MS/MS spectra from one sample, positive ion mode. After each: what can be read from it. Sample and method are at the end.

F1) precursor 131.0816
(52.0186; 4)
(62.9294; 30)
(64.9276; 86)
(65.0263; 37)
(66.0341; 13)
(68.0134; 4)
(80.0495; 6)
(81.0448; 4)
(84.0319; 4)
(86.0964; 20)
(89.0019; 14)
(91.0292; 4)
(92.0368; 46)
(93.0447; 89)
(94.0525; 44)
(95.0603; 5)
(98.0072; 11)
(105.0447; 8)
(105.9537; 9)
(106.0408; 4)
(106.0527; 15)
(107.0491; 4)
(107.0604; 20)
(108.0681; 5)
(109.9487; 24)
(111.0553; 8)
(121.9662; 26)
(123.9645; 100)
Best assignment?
Ion formula probably C5H11N2O2+. Some main peaks are unassigned, so the spectrum may be mixed. RT 6.8 min.

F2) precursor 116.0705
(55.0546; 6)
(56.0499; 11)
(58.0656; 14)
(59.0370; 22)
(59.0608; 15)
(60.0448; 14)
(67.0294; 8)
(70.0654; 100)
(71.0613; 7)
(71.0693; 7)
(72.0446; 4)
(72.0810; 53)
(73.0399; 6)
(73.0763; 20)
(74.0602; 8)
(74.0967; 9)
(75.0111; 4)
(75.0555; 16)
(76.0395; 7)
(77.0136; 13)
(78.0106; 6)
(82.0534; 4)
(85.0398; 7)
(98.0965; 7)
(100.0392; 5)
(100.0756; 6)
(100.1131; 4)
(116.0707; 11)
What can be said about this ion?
[M+H]+ of C5H9NO2, probably Proline, O=C(O)C1CCCN1. Class: Carboxylic acids and derivatives. (p = 0.71). RT 6.9 min.
Possible structures for C5H9NO2 [M+H]+ (probability): Proline, O=C(O)C1CCCN1: 0.71; 2-(prop-1-enylamino)acetic acid, CC=CNCC(=O)O: 0.05; not listed: 0.24
Assigned peaks: 116.0707 = C5H10NO2+ precursor; 100.0392 = C4H6NO2+ (CH4 lost); 76.0395 = C2H6NO2+ (C3H4 lost); 74.0602 = C3H8NO+ (C2H2O lost); 72.0810 = C4H10N+ (CO2 lost); 72.0446 = C3H6NO+ (C2H4O lost); 70.0654 = C4H8N+ pyrrolinium (proline/pyrrolidine immonium); 60.0448 = C2H6NO+ (C3H4O lost); 58.0656 = C3H8N+ (C2H2O2 lost); 56.0499 = C3H6N+ (C2H4O2 lost); 55.0546 = C4H7+ (CH3NO2 lost)

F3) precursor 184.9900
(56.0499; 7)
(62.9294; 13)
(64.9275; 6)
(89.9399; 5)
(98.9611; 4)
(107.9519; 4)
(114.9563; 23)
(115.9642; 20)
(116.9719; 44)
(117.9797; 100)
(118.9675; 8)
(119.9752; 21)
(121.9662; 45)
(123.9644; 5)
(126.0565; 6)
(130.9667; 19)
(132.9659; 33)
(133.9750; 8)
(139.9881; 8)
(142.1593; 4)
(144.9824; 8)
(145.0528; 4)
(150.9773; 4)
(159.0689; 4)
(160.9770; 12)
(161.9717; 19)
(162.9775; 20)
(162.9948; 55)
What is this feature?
Reads as inorganic or metal-containing ion. (p = 0.80). RT 6.9 min.

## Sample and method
Source: Mus musculus
Mass spectrometer: Q Exactive
Preparation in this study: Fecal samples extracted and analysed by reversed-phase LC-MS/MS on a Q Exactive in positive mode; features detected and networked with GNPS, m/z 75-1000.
Sample metadata: material: feces; medium: high-fat diet; method: RPLC positive mode Q Exactive; time: age 13.5 weeks; treatment: intermittent hypoxia and hypercapnia; health: obstructive sleep apnea model; genotype: Ldlr knockout
Data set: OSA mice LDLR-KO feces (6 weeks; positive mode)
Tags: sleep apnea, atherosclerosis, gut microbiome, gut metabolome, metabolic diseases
